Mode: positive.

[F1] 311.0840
107.0859(1.00) C8H11+
119.0858(0.86) C9H11+
109.0651(0.82) C7H9O+
171.1168(0.81)
93.0703(0.78) C7H9+
105.0702(0.76) C8H9+
99.0445(0.73) C5H7O2+
71.0498(0.63) C4H7O+
125.0963(0.62) C8H13O+
81.0704(0.58) C6H9+
275.2003(0.55)
95.0860(0.55) C7H11+
83.0497(0.49) C5H7O+
133.1013(0.47) C10H13+
175.1482(0.43)
189.1274(0.43) C11H15N3+•
147.1169(0.42)
145.1013(0.42)
Call: [M+H]+ of C12H14N4O4S; probably Sulfadimethoxine, COc1cc(NS(=O)(=O)c2ccc(N)cc2)nc(OC)n1 or a near isomer. Likely class: Benzene and substituted derivatives. This scan alone may not settle the call. Retention 3.7 min.
Possible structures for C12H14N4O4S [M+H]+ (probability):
  Sulfadimethoxine, COc1cc(NS(=O)(=O)c2ccc(N)cc2)nc(OC)n1: 35%
  Sulfadoxine, COc1ncnc(NS(=O)(=O)c2ccc(N)cc2)c1OC: 7%
  sulphamoprine, COc1cc(OC)nc(NS(=O)(=O)c2ccc(N)cc2)n1: 5%
  not listed: 53%

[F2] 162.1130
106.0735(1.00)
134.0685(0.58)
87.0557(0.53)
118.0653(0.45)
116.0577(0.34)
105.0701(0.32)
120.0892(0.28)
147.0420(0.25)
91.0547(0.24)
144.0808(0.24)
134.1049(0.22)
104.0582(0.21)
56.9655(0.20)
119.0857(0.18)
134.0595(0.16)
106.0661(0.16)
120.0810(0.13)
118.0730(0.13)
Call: The ion is C7H16NO3+. This scan alone may not settle the call. Some main peaks are unassigned, so the spectrum may be mixed. Retention 3.7 min.

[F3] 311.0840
107.0858(1.00) C8H11+
171.1168(0.89)
119.0857(0.77) C9H11+
109.0651(0.77) C7H9O+
105.0702(0.67) C8H9+
99.0445(0.66) C5H7O2+
93.0703(0.66) C7H9+
71.0498(0.57) C4H7O+
95.0860(0.55) C7H11+
125.0962(0.55) C8H13O+
81.0704(0.55) C6H9+
83.0497(0.44) C5H7O+
275.2003(0.44)
175.1481(0.41)
127.0755(0.40) C7H11O2+
133.1013(0.39) C10H13+
147.1169(0.38)
145.1012(0.38)
Call: [M+H]+ of C12H14N4O4S; probably Sulfadimethoxine, COc1cc(NS(=O)(=O)c2ccc(N)cc2)nc(OC)n1 or a near isomer. This scan alone may not settle the call. Retention 3.7 min.
Possible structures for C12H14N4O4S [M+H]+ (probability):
  Sulfadimethoxine, COc1cc(NS(=O)(=O)c2ccc(N)cc2)nc(OC)n1: 35%
  Sulfadoxine, COc1ncnc(NS(=O)(=O)c2ccc(N)cc2)c1OC: 7%
  sulphamoprine, COc1cc(OC)nc(NS(=O)(=O)c2ccc(N)cc2)n1: 5%
  not listed: 53%

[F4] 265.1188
247.1325(1.00)
205.1222(0.80)
99.0445(0.76) C5H7O2+
93.0703(0.64) C7H9+
95.0496(0.61) C6H7O+
119.0858(0.59) C9H11+
109.0651(0.57) C7H9O+
173.0597(0.56) C11H9O2+ loss of C2H8N2O2
205.0860(0.55) C12H13O3+ loss of CH4N2O
145.0649(0.54) C10H9O+
135.0805(0.52) C9H11O+
105.0703(0.51) C8H9+
147.0805(0.47) C10H11O+
121.0649(0.45) C8H9O+
145.1012(0.44) C11H13+
187.1117(0.42)
123.0806(0.41) C8H11O+
117.0701(0.40) C9H9+
Call: The ion is C13H17N2O4+. This scan alone may not settle the call. Retention 3.7 min.

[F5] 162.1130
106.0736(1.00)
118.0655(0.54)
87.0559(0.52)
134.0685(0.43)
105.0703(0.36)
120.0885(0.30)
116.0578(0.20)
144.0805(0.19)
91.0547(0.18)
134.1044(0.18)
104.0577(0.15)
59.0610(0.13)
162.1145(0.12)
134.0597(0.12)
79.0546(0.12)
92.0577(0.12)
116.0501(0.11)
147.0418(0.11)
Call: The ion is C7H16NO3+. Some main peaks are unassigned, so the spectrum may be mixed. Retention 3.7 min.

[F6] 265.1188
247.1327(1.00)
205.1223(0.76)
99.0445(0.73) C5H7O2+
95.0496(0.60) C6H7O+
119.0858(0.58) C9H11+
93.0704(0.55) C7H9+
109.0651(0.53) C7H9O+
105.0702(0.53) C8H9+
145.0649(0.51) C10H9O+
173.0598(0.48) C11H9O2+ loss of C2H8N2O2
135.0806(0.47) C9H11O+
107.0858(0.45) C8H11+
147.0806(0.43) C10H11O+
205.0859(0.42) C12H13O3+ loss of CH4N2O
187.1118(0.42)
121.0650(0.41) C8H9O+
159.1170(0.39) C12H15+
123.0806(0.39) C8H11O+
Call: The ion is C13H17N2O4+. Likely class: Carboxylic acids and derivatives. This scan alone may not settle the call. Retention 3.7 min.

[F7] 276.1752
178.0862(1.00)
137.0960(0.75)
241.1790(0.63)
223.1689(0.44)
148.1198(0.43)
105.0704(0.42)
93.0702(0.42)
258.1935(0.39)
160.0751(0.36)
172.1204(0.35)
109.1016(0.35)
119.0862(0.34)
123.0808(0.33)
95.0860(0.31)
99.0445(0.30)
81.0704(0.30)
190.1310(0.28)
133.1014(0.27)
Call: Ion formula probably C20H22N+. This spectrum alone may not be enough to confirm it. Some main peaks are unassigned, so the spectrum may be mixed. Retention 3.7 min.

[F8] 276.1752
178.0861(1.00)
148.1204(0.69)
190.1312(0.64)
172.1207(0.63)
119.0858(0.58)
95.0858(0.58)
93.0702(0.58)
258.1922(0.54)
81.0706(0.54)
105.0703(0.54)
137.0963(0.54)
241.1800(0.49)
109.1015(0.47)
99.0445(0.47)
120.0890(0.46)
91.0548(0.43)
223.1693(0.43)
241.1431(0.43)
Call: Ion formula probably C20H22N+. This spectrum alone may not be enough to confirm it. Some main peaks are unassigned, so the spectrum may be mixed. Retention 3.7 min.

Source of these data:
Source given for the study: chemicals
MS platform: Q Exactive Plus
Run details: material: phenylacetyl L-glutamine; setting: Bench surface; dose: 50 uM; time: 45 min
Project: Swabbing Project Massive Documents data
Accession: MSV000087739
